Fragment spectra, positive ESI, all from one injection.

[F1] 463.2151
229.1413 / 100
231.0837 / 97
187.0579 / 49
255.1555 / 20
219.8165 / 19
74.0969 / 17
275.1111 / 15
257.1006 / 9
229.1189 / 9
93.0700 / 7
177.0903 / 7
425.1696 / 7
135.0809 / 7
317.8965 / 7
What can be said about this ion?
Ion formula probably C19H36NaO11+. Another ion of the same compound would help confirm this. RT = 332 s.
Peaks: m/z 93.0700 C7H9+; m/z 135.0809 C9H11O+; m/z 177.0903 C11H13O2+; m/z 187.0579 C6H12NaO5+; m/z 229.1413 C10H22NaO4+; m/z 231.0837 C8H16NaO6+; m/z 257.1006 C10H18NaO6+; m/z 275.1111 C10H20NaO7+

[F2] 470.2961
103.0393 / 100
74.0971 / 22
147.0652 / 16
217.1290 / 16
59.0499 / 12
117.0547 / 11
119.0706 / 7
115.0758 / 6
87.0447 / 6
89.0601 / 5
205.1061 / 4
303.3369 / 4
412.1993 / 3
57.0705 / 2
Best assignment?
Ion formula probably C21H44NO10+. RT = 336 s.
Peaks: m/z 59.0499 C3H7O+; m/z 87.0447 C4H7O2+; m/z 89.0601 C4H9O2+; m/z 103.0393 C4H7O3+; m/z 115.0758 C6H11O2+; m/z 117.0547 C5H9O3+; m/z 119.0706 C5H11O3+; m/z 147.0652 C6H11O4+

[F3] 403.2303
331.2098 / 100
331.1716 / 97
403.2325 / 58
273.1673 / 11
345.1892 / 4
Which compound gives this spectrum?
Ion formula probably C18H36NaO8+. RT = 336 s.
Peaks: m/z 273.1673 C12H26NaO5+; m/z 331.2098 C15H32NaO6+ loss of C3H4O2; m/z 403.2325 C18H36NaO8+ precursor

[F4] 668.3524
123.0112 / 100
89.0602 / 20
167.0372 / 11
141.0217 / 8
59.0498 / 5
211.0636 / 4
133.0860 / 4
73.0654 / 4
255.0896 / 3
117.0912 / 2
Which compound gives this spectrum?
Likely formula C27H54O15S ([M+NH4]+, ion C27H58NO15S+). RT = 337 s.
Structure candidates for C27H54O15S [M+NH4]+, most likely first: CC(C)(C)OC(=O)COCCOCCOCCOCCOCCOCCOCCOCCOCCOCCOS(C)(=O)=O (in silico), p=16%; COS(=O)(=O)CCOCCOCCOCCOCCOCCOCCOCCOCCOCCOCC(=O)OC(C)(C)C (in silico), p=3%; not listed, p=81%
Peaks: m/z 59.0498 C3H7O+; m/z 89.0602 C4H9O2+; m/z 123.0112 C3H7O3S+; m/z 133.0860 C6H13O3+; m/z 141.0217 C3H9O4S+; m/z 167.0372 C5H11O4S+; m/z 211.0636 C7H15O5S+

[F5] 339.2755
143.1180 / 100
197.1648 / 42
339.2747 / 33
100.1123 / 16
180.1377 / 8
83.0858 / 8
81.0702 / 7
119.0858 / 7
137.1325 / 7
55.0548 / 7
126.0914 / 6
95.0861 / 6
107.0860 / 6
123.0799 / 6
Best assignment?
Likely formula C18H34N4O2 ([M+H]+, ion C18H35N4O2+). RT = 339 s.
Structure candidates for C18H34N4O2 [M+H]+, most likely first: CC1(C)CC(N=C=O)CC(C)(CNC(=O)NCCCCCCN)C1 (in silico), p=20%; not listed, p=80%
Peaks: m/z 55.0548 C4H7+; m/z 81.0702 C6H9+; m/z 83.0858 C6H11+; m/z 95.0861 C7H11+; m/z 100.1123 C6H14N+; m/z 107.0860 C8H11+; m/z 119.0858 C9H11+; m/z 123.0799 C8H11O+; m/z 126.0914 C7H12NO+; m/z 137.1325 C10H17+; m/z 143.1180 C7H15N2O+; m/z 180.1377 C11H18NO+; m/z 197.1648 C11H21N2O+; m/z 339.2747 C18H35N4O2+ precursor

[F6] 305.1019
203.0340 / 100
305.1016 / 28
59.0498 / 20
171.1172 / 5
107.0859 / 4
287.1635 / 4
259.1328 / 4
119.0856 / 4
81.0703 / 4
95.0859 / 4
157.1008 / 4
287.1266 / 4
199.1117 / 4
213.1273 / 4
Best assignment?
[M+H]+ of C16H16O6; a weak lead is Oxypeucedanin, CC(C)(O)C(O)COc1c2ccoc2cc2oc(=O)ccc12 or something close to it. RT = 340 s.
Structure candidates for C16H16O6 [M+H]+, most likely first: Oxypeucedanin, CC(C)(O)C(O)COc1c2ccoc2cc2oc(=O)ccc12, p=18%; not listed, p=82%
Peaks: m/z 59.0498 C3H7O+; m/z 107.0859 C8H11+; m/z 119.0856 C9H11+; m/z 171.1172 C13H15+; m/z 203.0340 C11H7O4+; m/z 305.1016 C16H17O6+ precursor

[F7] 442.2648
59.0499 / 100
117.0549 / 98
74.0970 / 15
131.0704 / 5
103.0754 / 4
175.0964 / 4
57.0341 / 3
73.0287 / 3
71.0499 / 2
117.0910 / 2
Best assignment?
Likely formula C19H36O10 ([M+NH4]+, ion C19H40NO10+). Likely class: Carboxylic acids and derivatives. RT = 341 s.
Structure candidates for C19H36O10 [M+NH4]+, most likely first: COC(=O)COCCOCCOCCOCCOCCOCC(=O)OC(C)(C)C, p=13%; not listed, p=87%
Peaks: m/z 59.0499 C3H7O+; m/z 103.0754 C5H11O2+; m/z 117.0549 C5H9O3+; m/z 131.0704 C6H11O3+; m/z 175.0964 C8H15O4+

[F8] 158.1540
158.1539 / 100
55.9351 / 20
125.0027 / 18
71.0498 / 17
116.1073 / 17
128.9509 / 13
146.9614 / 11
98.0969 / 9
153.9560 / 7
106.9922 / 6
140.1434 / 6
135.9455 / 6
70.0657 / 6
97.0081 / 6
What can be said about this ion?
Ion formula probably C9H20NO+. This spectrum alone may not be enough to confirm it. RT = 342 s

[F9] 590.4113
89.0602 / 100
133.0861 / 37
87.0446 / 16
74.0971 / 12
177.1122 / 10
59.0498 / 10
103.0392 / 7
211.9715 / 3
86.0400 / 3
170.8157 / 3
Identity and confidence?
Likely formula C27H56O12 ([M+NH4]+, ion C27H60NO12+). Likely class: Organooxygen compounds. RT = 342 s.
Structure candidates for C27H56O12 [M+NH4]+, most likely first: CC(CO)OCC(C)OCC(C)OCC(C)OCC(C)OCCOCCOCCOCCOCCOCCO (in silico), p=13%; CCC(C)COCCOCCOCCOCCOCCOCCOCCOCCOCCOCCOCCO, p=7%; CCCCCOCCOCCOCCOCCOCCOCCOCCOCCOCCOCCOCCO, p=3%; not listed, p=77%
Peaks: m/z 59.0498 C3H7O+; m/z 87.0446 C4H7O2+; m/z 89.0602 C4H9O2+; m/z 103.0392 C4H7O3+; m/z 133.0861 C6H13O3+; m/z 177.1122 C8H17O4+

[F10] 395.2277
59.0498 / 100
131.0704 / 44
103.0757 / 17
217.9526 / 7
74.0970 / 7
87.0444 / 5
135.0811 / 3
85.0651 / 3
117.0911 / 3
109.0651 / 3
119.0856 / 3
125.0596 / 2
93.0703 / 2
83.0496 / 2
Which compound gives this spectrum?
Likely formula C18H34O9 ([M+H]+, ion C18H35O9+). RT = 342 s.
Peaks: m/z 59.0498 C3H7O+; m/z 87.0444 C4H7O2+; m/z 103.0757 C5H11O2+; m/z 131.0704 C6H11O3+

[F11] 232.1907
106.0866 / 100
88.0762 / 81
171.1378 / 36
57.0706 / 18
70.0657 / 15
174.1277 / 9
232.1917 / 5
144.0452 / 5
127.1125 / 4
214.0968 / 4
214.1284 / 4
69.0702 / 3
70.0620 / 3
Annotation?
Likely N,N-bis(2-hydroxyethyl)octanamide, CCCCCCCC(=O)N(CCO)CCO (C12H25NO3, [M+H]+). Likely class: Fatty Acyls. RT = 344 s.
Structure candidates for C12H25NO3 [M+H]+, most likely first: N,N-bis(2-hydroxyethyl)octanamide, CCCCCCCC(=O)N(CCO)CCO, p=77%; not listed, p=23%
Peaks: m/z 57.0706 C4H9+ (*CCCC); m/z 70.0657 C4H8N+; m/z 88.0762 C4H10NO+; m/z 106.0866 C4H12NO2+ (*N(CCO)CCO); m/z 127.1125 C8H15O+ (*C(=O)CCCCCCC); m/z 171.1378 C10H19O2+ loss of C2H7NO; m/z 232.1917 C12H26NO3+ precursor

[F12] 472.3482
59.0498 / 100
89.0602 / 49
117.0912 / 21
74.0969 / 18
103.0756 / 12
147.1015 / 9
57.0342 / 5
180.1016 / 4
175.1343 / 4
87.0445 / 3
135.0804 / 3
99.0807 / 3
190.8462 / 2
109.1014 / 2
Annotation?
Likely formula C22H46O9 ([M+NH4]+, ion C22H50NO9+). Likely class: Organooxygen compounds. RT = 345 s.
Peaks: m/z 57.0342 C3H5O+; m/z 59.0498 C3H7O+; m/z 89.0602 C4H9O2+; m/z 103.0756 C5H11O2+; m/z 117.0912 C6H13O2+; m/z 147.1015 C7H15O3+; m/z 180.1016 C10H14NO2+

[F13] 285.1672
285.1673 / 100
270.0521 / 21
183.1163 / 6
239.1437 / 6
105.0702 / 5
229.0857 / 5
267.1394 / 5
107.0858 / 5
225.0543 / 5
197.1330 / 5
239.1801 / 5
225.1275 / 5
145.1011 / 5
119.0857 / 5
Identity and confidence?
By mass alone: 145.1011 C11H13+, 119.0857 C9H11+, 107.0858 C8H11+, 105.0702 C8H9+. RT = 346 s

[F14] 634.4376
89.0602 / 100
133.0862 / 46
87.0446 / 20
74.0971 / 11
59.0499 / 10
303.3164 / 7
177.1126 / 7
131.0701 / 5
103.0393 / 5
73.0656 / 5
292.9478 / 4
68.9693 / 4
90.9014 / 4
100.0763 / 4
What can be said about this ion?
Ion formula probably C29H64NO13+. RT = 348 s.
Structure candidates for C29H60O13 [M+NH4]+, most likely first: CC(CO)OCC(C)OCC(C)OCC(C)OCC(C)OCCOCCOCCOCCOCCOCCOCCO (in silico), p=13%; CCC(C)COCCOCCOCCOCCOCCOCCOCCOCCOCCOCCOCCOCCO, p=4%; not listed, p=83%
Peaks: m/z 59.0499 C3H7O+; m/z 73.0656 C4H9O+; m/z 87.0446 C4H7O2+; m/z 89.0602 C4H9O2+; m/z 103.0393 C4H7O3+; m/z 131.0701 C6H11O3+; m/z 133.0862 C6H13O3+; m/z 177.1126 C8H17O4+

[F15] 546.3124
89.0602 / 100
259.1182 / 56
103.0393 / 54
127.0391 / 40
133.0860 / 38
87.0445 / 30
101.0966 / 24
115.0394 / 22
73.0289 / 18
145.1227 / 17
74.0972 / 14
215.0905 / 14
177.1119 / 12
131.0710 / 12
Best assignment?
Formula candidates: C23H48NO13+ 0.61. Under C23H48NO13+: peaks explained: 259.1182 C12H19O6+, 177.1119 C8H17O4+, 145.1227 C8H17O2+, 133.0860 C6H13O3+, 131.0710 C6H11O3+, 127.0391 C6H7O3+, 115.0394 C5H7O3+, 103.0393 C4H7O3+, 101.0966 C6H13O+, 89.0602 C4H9O2+, 87.0445 C4H7O2+, 73.0289 C3H5O2+. RT = 349 s

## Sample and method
Source given for the study: environmental samples
MS platform: Q Exactive HF
Preparation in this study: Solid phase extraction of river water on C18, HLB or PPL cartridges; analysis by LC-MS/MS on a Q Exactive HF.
Extract: PPL solid phase extraction
Material: river water dissolved organic matter
Title: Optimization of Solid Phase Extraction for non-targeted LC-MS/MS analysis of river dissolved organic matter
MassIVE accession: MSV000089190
